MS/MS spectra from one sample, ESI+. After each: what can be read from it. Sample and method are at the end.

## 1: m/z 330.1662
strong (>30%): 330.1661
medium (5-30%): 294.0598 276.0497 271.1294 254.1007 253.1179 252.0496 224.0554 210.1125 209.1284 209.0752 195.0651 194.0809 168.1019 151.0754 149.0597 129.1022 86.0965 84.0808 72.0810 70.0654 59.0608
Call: Candidate ion formulas, none certain: C14H24N3O6+ (score 0.77, explains 76%). If right, neutral C14H23N3O6, [M+H]+. Assuming C14H24N3O6+: main product ions: 271.1294 C12H19N2O5+, 254.1007 C12H16NO5+, 253.1179 C12H17N2O4+, 210.1125 C11H16NO3+, 209.1284 C11H17N2O2+, 195.0651 C10H11O4+, 194.0809 C10H12NO3+, 168.1019 C9H14NO2+, 151.0754 C9H11O2+, 149.0597 C9H9O2+, 129.1022 C6H13N2O+, 86.0965 C5H12N+, 84.0808 C5H10N+, 72.0810 C4H10N+, 70.0654 C4H8N+, 59.0608 C2H7N2+. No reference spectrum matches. RT = 24 s

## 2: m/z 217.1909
strong (>30%): 217.1910 [precursor] 130.0862 [C6H12NO2+] 84.0809 [C5H10N+] 72.0811 [C4H10N+]
medium (5-30%): 200.1279 200.0921 198.0759 174.1026 172.1696 [C10H22NO+] 172.0970 170.0810 154.1226 [C9H16NO+] 152.0706 142.1227 [C8H16NO+] 129.1022 [C6H13N2O+] 116.0707 [C5H10NO2+] 114.0550 [C5H8NO2+] 112.0757 [C6H10NO+] 100.0757 [C5H10NO+] 86.0965 [C5H12N+] 86.0601 [C4H8NO+] 70.0654 [C4H8N+]
Call: Tentatively CCCC(C)NC(CCCCN)C(=O)O (C11H24N2O2, [M+H]+). RT = 26 s.
Chance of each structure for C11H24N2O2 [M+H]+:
CCCC(C)NC(CCCCN)C(=O)O, p=53%
2-amino-6-(pentan-2-ylamino)hexanoic acid, CCCC(C)NCCCCC(N)C(=O)O, p=5%
none of these, p=42%

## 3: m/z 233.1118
strong (>30%): 188.1281 188.0918 [C8H14NO4+] 187.1075 [C8H15N2O3+] 170.0809 [C8H12NO3+] 128.0706 [C6H10NO2+] 118.0861 [C5H12NO2+] 116.0706 [C5H10NO2+] 88.0757 [C4H10NO+] 86.0965 [C5H12N+] 86.0601 [C4H8NO+] 84.0809 [C5H10N+] 72.0811 [C4H10N+] 70.0654 [C4H8N+] 70.0290 [C3H4NO+]
medium (5-30%): 198.0759 [C9H12NO4+] 186.0764 [C8H12NO4+] 174.0760 [C7H12NO4+] 142.0863 [C7H12NO2+] 114.0662 100.0756 [C5H10NO+] 88.0393 [C3H6NO2+] 84.0446 [C4H6NO+]
Call: Likely formula C9H16N2O5 ([M+H]+, ion C9H17N2O5+). A better scan would help confirm this. RT = 28 s

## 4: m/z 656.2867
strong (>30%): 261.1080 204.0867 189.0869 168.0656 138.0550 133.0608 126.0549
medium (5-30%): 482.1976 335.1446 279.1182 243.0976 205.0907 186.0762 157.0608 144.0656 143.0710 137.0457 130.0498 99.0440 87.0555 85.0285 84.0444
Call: By mass alone: 157.0608 C6H9N2O3+, 144.0656 C6H10NO3+, 143.0710 C7H11O3+, 130.0498 C5H8NO3+, 87.0555 C3H7N2O+, 85.0285 C4H5O2+, 84.0444 C4H6NO+. Formula: undetermined. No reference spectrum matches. RT = 21 s

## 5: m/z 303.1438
strong (>30%): 143.1179 [C7H15N2O+] 110.0713 [C5H8N3+]
medium (5-30%): 303.1463 [precursor] 285.1332 [C15H17N4O2+] 257.1388 [C14H17N4O+] 256.0749 171.1126 [C8H15N2O2+] 156.0768 [C6H10N3O2+] 133.0609 [C4H9N2O3+] 130.0863 [C6H12NO2+] 129.1020 [C6H13N2O+] 116.0705 [C5H10NO2+] 111.0746 86.0965 [C5H12N+] 84.0809 [C5H10N+] 84.0445 [C4H6NO+] 75.0555 [C2H7N2O+] 72.0811 [C4H10N+] 70.0655 [C4H8N+]
weak (<5%): 238.0651 196.0535 128.0707 [C6H10NO2+]
Call: [M+H]+ of C15H18N4O3; a weak lead is Histidinyl-Phenylalanine, NC(Cc1cnc[nH]1)C(=O)NC(Cc1ccccc1)C(=O)O or something close to it. Likely class: Carboxylic acids and derivatives. RT = 28 s.
Chance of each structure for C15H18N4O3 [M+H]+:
Histidinyl-Phenylalanine, NC(Cc1cnc[nH]1)C(=O)NC(Cc1ccccc1)C(=O)O, p=14%
Phe-his, NC(Cc1ccccc1)C(=O)NC(Cc1cnc[nH]1)C(=O)O, p=6%
none of these, p=80%

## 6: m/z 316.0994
strong (>30%): 316.1006 [precursor] 86.0965 [C5H12N+] 84.0809 [C5H10N+]
medium (5-30%): 299.1236 280.0811 262.0708 255.0973 244.0791 [C8H15NNaO6+] 238.0709 [C11H12NO5+] 226.0689 [C8H13NNaO5+] 222.0762 [C11H12NO4+] 212.0919 [C10H14NO4+] 210.0759 [C10H12NO4+] 157.1335 132.1019 [C6H14NO2+] 129.1022 128.0706 [C6H10NO2+] 123.0550 122.0713 116.0706 [C5H10NO2+] 72.0811 [C4H10N+] 70.0654 [C4H8N+]
Call: Likely formula C11H19NO8 ([M+Na]+, ion C11H19NNaO8+). RT = 24 s.
Chance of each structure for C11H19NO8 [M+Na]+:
N-Acetylmuramic Acid, CC(=O)NC1C(O)OC(CO)C(O)C1OC(C)C(=O)O, p=18%
CC(=O)N(C(=O)C(C)O)C1C(O)OC(CO)C(O)C1O (in silico), p=3%
none of these, p=79%

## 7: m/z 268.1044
strong (>30%): 152.0567 [C5H6N5O+] 136.0617 [C5H6N5+ protonated adenine]
medium (5-30%): 197.0555 [C8H9N2O4+] 150.0549 [C8H8NO2+] 140.0705 [C7H10NO2+] 137.0457 [C5H5N4O+] 130.0862 [C6H12NO2+] 110.0712 [C5H8N3+] 84.0808 [C5H10N+]
weak (<5%): 137.0661
Call: [M+H]+ of C10H13N5O4, probably Adenosine, Nc1ncnc2c1ncn2C1OC(CO)C(O)C1O. Likely class: Purine nucleosides. RT = 24 s.
Chance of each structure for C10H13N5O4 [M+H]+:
Adenosine, Nc1ncnc2c1ncn2C1OC(CO)C(O)C1O, p=72%
none of these, p=28%

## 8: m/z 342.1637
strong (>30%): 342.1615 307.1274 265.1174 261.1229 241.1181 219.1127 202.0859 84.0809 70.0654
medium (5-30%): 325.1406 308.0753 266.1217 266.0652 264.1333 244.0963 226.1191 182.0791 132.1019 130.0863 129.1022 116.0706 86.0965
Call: Reads as metal adduct ion. RT = 25 s

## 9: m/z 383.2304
strong (>30%): 383.2289 [precursor] 238.1073 [C12H16NO4+] 132.1019 [C6H14NO2+] 86.0965 [C5H12N+] 84.0809 [C5H10N+]
medium (5-30%): 365.1383 364.1400 338.2076 [C17H28N3O4+] 320.1967 [C17H26N3O3+] 299.1039 254.1495 [C12H20N3O3+] 239.1109 191.1178 [C11H15N2O+] 182.0809 [C9H12NO3+] 165.0546 [C9H9O3+] 156.0770 [C6H10N3O2+] 136.0757 [C8H10NO+] 130.0863 [C6H12NO2+] 116.0707 [C5H10NO2+] 111.0440 [C6H7O2+] 110.0713 [C5H8N3+] 70.0654 [C4H8N+]
Call: Ion formula probably C18H31N4O5+. A better scan would help confirm this. RT = 22 s

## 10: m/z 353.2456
strong (>30%): 353.2447 [precursor] 335.2327 [C19H31N2O3+] 84.0809 [C5H10N+]
medium (5-30%): 336.2361 336.1102 308.2205 [C18H30NO3+] 290.2104 [C18H28NO2+] 206.1545 [C13H20NO+] 136.0760 [C8H10NO+] 132.1018 [C6H14NO2+] 130.0863 [C6H12NO2+] 129.1023 [C6H13N2O+] 128.0706 [C6H10NO2+] 116.0705 [C5H10NO2+] 111.0439 [C6H7O2+] 110.0714 86.0966 [C5H12N+] 84.0444 [C4H6NO+] 82.0653 [C5H8N+] 81.0336 [C5H5O+] 72.0811 [C4H10N+] 70.0655 [C4H8N+]
Call: Likely formula C19H32N2O4 ([M+H]+, ion C19H33N2O4+). RT = 27 s

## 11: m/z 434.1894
strong (>30%): 434.1890 [precursor] 169.0971 [C8H13N2O2+]
medium (5-30%): 416.1787 [C17H30N5O3S2+] 323.1565 [C12H27N4O2S2+] 306.1296 [C12H24N3O2S2+] 201.0691 127.0865 [C6H11N2O+] 72.0810 [C4H10N+] 70.0654 [C4H8N+]
weak (<5%): 392.1783 [C15H30N5O3S2+] 272.1419 [C12H22N3O2S+] 257.1967 [C12H25N4O2+] 240.1704 [C12H22N3O2+] 235.0568 183.1128 [C9H15N2O2+] 170.1008 159.0586 [C6H11N2OS+] 151.0865 [C8H11N2O+] 112.1120 [C7H14N+] 112.0393 [C5H6NO2+] 86.0965 [C5H12N+] 84.0809 [C5H10N+]
Call: Likely formula C17H31N5O4S2 ([M+H]+, ion C17H32N5O4S2+). Likely class: Carboxylic acids and derivatives. RT = 25 s

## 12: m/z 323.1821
strong (>30%): 127.0865 [C6H11N2O+] 60.0561
medium (5-30%): 305.1123 264.1339 [C13H18N3O3+] 238.1551 [C12H20N3O2+] 132.1019 [C6H14NO2+] 86.0965 [C5H12N+] 84.0809 [C5H10N+] 58.0656 [C3H8N+]
weak (<5%): 265.1371 219.0764 176.0706
Call: Ion formula probably C14H23N6O3+. RT = 24 s

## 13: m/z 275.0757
strong (>30%): 257.0654 [C10H10N4NaO3+] 229.0704 [C9H10N4NaO2+] 211.0598 [C9H8N4NaO+] 193.0494 181.0494 163.0389 157.0496 [C7H9O4+] 139.0389 [C7H7O3+] 138.0549 [C7H8NO2+]
medium (5-30%): 230.1383 230.0741 212.0633 209.0442 164.0422 144.0655 [C6H10NO3+] 130.0862 116.0706 [C5H10NO2+] 112.0757 [C6H10NO+] 95.0491 [C6H7O+] 86.0965 84.0808 [C5H10N+] 70.0654 [C4H8N+]
Call: Likely formula C10H12N4O4 ([M+Na]+, ion C10H12N4NaO4+). A better scan would help confirm this. RT = 29 s.
Chance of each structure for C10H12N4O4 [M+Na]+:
Deoxyinosine, O=c1[nH]cnc2c1ncn2C1CC(O)C(CO)O1, p=23%
none of these, p=77%

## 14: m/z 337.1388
strong (>30%): 337.1392 [precursor] 319.1287 [C16H19N2O5+] 84.0809 [C5H10N+] 81.0337 [C5H5O+]
medium (5-30%): 320.1314 318.1160 233.0913 [C12H13N2O3+] 158.1176 [C8H16NO2+] 156.0770 147.1123 [C6H15N2O2+] 130.0862 [C6H12NO2+] 129.1021 [C6H13N2O+] 128.0706 [C6H10NO2+] 116.0705 [C5H10NO2+] 110.0713 88.0393 [C3H6NO2+] 87.0440 [C4H7O2+] 86.0965 [C5H12N+] 84.0445 [C4H6NO+] 82.0369 72.0810 [C4H10N+] 70.0654 [C4H8N+]
Call: Ion formula probably C16H21N2O6+. RT = 29 s

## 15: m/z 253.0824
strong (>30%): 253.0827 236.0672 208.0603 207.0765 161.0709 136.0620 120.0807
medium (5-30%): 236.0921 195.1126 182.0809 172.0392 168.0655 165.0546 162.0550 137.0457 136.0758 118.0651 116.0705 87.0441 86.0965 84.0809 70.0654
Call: Reads as calcium adduct ion (CaC7H19NO6+). RT = 27 s

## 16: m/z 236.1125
strong (>30%): 186.0760 [C8H12NO4+] 144.0655 [C6H10NO3+] 138.0549 [C7H8NO2+] 126.0549 [C6H8NO2+] 84.0445 [C4H6NO+]
medium (5-30%): 204.0867 [C8H14NO5+] 190.1437 168.0655 [C8H10NO3+] 146.0600 [C9H8NO+] 127.0585 127.0389 [C6H7O3+] 110.0712 108.0444 [C6H6NO+] 98.0601 [C5H8NO+] 97.0284 [C5H5O2+] 96.0444 [C5H6NO+] 84.0809 [C5H10N+] 70.0654 [C4H8N+] 60.0448 [C2H6NO+]
weak (<5%): 219.0766 139.0585 86.0965 [C5H12N+]
Call: [M+H]+ of C9H17NO6; probably Methyl 2-acetamido-2-deoxy-glucopyranoside, COC1OC(CO)C(O)C(O)C1NC(C)=O or a near isomer. Likely class: Organooxygen compounds. RT = 23 s.
Chance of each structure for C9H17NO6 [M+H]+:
Methyl 2-acetamido-2-deoxy-glucopyranoside, COC1OC(CO)C(O)C(O)C1NC(C)=O, p=29%
COC1OC(CO)C(O)C(NC(C)=O)C1O, p=4%
COC1OC(C(O)CO)C(O)C1NC(C)=O, p=3%
none of these, p=64%

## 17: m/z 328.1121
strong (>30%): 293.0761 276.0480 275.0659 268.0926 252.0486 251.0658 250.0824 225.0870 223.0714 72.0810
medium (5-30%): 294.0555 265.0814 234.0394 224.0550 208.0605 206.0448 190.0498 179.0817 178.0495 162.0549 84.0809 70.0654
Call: Reads as metal adduct ion. RT = 22 s

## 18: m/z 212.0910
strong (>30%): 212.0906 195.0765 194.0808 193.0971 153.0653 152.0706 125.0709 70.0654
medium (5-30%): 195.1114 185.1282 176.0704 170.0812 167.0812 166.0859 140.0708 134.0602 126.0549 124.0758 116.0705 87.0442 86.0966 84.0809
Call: Ion formula probably C10H14NO4+. RT = 26 s

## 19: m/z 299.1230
strong (>30%): 264.0859 [C13H14NO5+] 222.0760 [C11H12NO4+] 194.0805 [C10H12NO3+] 152.0566 150.0550 [C8H8NO2+] 136.0616 116.0707 [C5H10NO2+] 84.0809 [C5H10N+] 70.0654 [C4H8N+]
medium (5-30%): 299.1229 [precursor] 282.0970 [C13H16NO6+] 246.0757 [C13H12NO4+] 239.1014 [C11H15N2O4+] 236.0912 [C12H14NO4+] 221.0917 [C11H13N2O3+] 178.0862 [C10H12NO2+] 152.0704 [C8H10NO2+] 130.0863 [C6H12NO2+] 110.0713 87.0440 [C4H7O2+] 86.0965 [C5H12N+] 72.0810 [C4H10N+]
Call: Composition C13H19N2O6+; not identified further. A better scan would help confirm this. RT = 29 s

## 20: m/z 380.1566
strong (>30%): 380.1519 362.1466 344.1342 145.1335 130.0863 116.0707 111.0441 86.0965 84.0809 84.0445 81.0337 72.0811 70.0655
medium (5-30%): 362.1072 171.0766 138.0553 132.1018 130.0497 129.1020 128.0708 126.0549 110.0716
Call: Neutral losses: H2O to 362.1466. By mass alone: 138.0553 C7H8NO2+, 130.0497 C5H8NO3+, 128.0708 C6H10NO2+, 116.0707 C5H10NO2+, 86.0965 C5H12N+, 84.0809 C5H10N+, 84.0445 C4H6NO+, 81.0337 C5H5O+, 72.0811 C4H10N+, 70.0655 C4H8N+. Commonly read as 86.0965 (leucine or isoleucine immonium), 84.0809 (lysine or pipecolate immonium), 84.0445 (glutamate or glutamine fragment), though other structures fit. Candidate ion formulas, none certain: C14H27N3O7P+ (score 0.11, explains 91%). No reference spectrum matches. RT = 21 s

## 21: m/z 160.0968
strong (>30%): 142.0862 [C7H12NO2+] 114.1277 98.0600 [C5H8NO+]
medium (5-30%): 160.0968 [precursor] 143.0898 124.0756 [C7H10NO+] 115.1310 113.9636 101.0596 [C5H9O2+] 99.0552 86.0601 [C4H8NO+] 70.0654 [C4H8N+] 60.0812 [C3H10N+]
weak (<5%): 100.0756 [C5H10NO+] 99.0632
Call: Likely formula C7H13NO3 ([M+H]+, ion C7H14NO3+). RT = 25 s.
Chance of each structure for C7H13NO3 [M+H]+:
1-(2,3-dihydroxypropyl)pyrrolidin-2-one, O=C1CCCN1CC(O)CO (in silico), p=12%
none of these, p=88%

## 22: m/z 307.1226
strong (>30%): 164.0819 [C8H10N3O+] 144.0478 [C6H10NOS+] 122.0713 [C6H8N3+]
medium (5-30%): 262.0703 258.1342 244.1180 173.1287 165.0860 160.0968 152.0706 [C8H10NO2+] 138.0549 [C7H8NO2+] 132.1019 [C6H14NO2+] 130.0863 [C6H12NO2+] 128.0705 [C6H10NO2+] 116.0705 [C5H10NO2+] 111.0439 [C6H7O2+] 86.0965 [C5H12N+] 84.0809 [C5H10N+] 72.0811 [C4H10N+] 70.0655 [C4H8N+]
weak (<5%): 272.1123 126.0549 [C6H8NO2+]
Call: Likely formula C14H19N4O2S ([M]+, ion C14H19N4O2S+). RT = 26 s.
Chance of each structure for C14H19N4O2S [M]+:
CC(=O)Nc1nc(C)ncc1C[n+]1csc(CCO)c1C (in silico), p=16%
CC(=O)OCCc1sc[n+](Cc2cnc(C)nc2N)c1C, p=8%
CC(=O)Nc1ccc(C[n+]2csc(CCO)c2C)c(N)n1, p=5%
none of these, p=71%

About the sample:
Source: Mus musculus
Acquired on: Q Exactive
Study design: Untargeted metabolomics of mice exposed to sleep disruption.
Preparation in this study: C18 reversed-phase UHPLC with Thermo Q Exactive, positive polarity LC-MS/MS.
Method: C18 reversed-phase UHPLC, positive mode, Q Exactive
Treatment: sleep disruption (group not specified)
Strain: C57BL/6N
Project: ONR MouseStudy
